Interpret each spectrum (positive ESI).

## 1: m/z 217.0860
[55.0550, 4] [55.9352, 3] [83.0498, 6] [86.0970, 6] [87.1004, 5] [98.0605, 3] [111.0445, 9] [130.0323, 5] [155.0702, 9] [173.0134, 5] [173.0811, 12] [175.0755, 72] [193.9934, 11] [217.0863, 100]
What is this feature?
Small ions: 111.0445 C6H7O2+, 86.0970 C5H12N+. Formula: undetermined. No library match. It comes off at 2.9 min.

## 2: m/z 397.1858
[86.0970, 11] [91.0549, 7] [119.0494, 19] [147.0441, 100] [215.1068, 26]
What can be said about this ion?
Small ions: 91.0549 C7H7+, 86.0970 C5H12N+. Formula: undetermined. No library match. It comes off at 3.3 min.

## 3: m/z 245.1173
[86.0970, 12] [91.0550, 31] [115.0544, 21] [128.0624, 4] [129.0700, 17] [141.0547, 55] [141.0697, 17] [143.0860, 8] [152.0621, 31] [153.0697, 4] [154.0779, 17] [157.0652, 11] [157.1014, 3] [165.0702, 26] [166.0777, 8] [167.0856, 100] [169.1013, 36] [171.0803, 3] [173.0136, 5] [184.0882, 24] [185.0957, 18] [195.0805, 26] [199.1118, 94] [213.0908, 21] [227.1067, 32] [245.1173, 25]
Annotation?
Small ions: 169.1013 C13H13+, 143.0860 C11H11+, 141.0697 C11H9+, 141.0547 C7H9O3+, 129.0700 C10H9+, 115.0544 C9H7+, 86.0970 C5H12N+. Formula: undetermined. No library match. It comes off at 3.6 min.

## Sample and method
Organism or sample type: Penicillium glabrum
MS platform: Q Exactive Plus
Preparation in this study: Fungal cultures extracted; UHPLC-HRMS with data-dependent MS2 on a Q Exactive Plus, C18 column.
Method: UHPLC-HRMS ddMS2 C18 Q Exactive Plus
Data set: environmental fungi dataset 01
